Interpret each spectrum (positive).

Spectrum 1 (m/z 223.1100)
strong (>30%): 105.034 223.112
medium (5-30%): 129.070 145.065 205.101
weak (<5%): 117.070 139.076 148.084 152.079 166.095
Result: C16H15O+; most likely C16H14O as [M+H]+. No structure assigned. It comes off at 14.4 min.
Peak formulas, by exact mass: 223.112 precursor | 205.101 C16H13+ (loss of H2O) | 145.065 C10H9O+ (loss of C6H6) | 129.070 C10H9+ (loss of C6H6O) | 117.070 C9H9+ | 105.034 C7H5O+
Possible structures for C16H14O [M+H]+ (probability): 0.07 Dypnone, CC(=CC(=O)c1ccccc1)c1ccccc1 | 0.07 3-(4-methylphenyl)-1-phenylprop-2-en-1-one, Cc1ccc(C=CC(=O)c2ccccc2)cc1 | 0.07 3-cyclohepta-1,3,6-trien-1-yl-1-phenylprop-2-en-1-one, O=C(C=CC1=CC=CCC=C1)c1ccccc1 | 0.03 3-cyclohepta-1,4,6-trien-1-yl-1-phenylprop-2-en-1-one, O=C(C=CC1=CCC=CC=C1)c1ccccc1 | 0.76 other

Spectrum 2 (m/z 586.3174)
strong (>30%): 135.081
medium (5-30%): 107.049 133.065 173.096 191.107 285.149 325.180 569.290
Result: Tentatively CC(C)(c1ccc(O)cc1)c1ccc(OCC(O)COc2ccc(C(C)(C)c3ccc(OCC4CO4)cc3)cc2)cc1 or a related isomer (C36H40O6, [M+NH4]+). It comes off at 14.5 min.
Peak formulas, by exact mass: 569.290 C36H41O6+ (loss of NH3) | 325.180 C21H25O3+ | 285.149 C18H21O3+ | 191.107 C12H15O2+ | 173.096 C12H13O+ | 135.081 C9H11O+ | 133.065 C9H9O+ | 107.049 C7H7O+
Possible structures for C36H40O6 [M+NH4]+ (probability): 0.39 CC(C)(c1ccc(O)cc1)c1ccc(OCC(O)COc2ccc(C(C)(C)c3ccc(OCC4CO4)cc3)cc2)cc1 | 0.32 CC1(C)c2ccc(cc2)OCC(O)COc2ccc(cc2)C(C)(C)c2ccc(cc2)OCC(O)COc2ccc1cc2 | 0.29 other

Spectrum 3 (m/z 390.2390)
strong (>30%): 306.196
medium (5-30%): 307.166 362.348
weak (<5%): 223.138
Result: Ion formula probably C21H32N3O4+. This scan alone may not settle the call. It comes off at 14.7 min.
Peak formulas, by exact mass: 307.166 C16H23N2O4+ (loss of C5H9N) | 306.196 C20H24N3+ (loss of CH8O4)

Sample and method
Organism or sample type: Homo sapiens
Mass spectrometer: LTQ Orbitrap Velos
Sample metadata: material: primary human airway epithelial cells; time: 36 h; treatment: icMERS-CoV infection; method: lipidomics, positive mode, LC-MS/MS, LTQ Orbitrap Velos; extract: MPLEx chloroform/methanol, lipid phase
Dataset: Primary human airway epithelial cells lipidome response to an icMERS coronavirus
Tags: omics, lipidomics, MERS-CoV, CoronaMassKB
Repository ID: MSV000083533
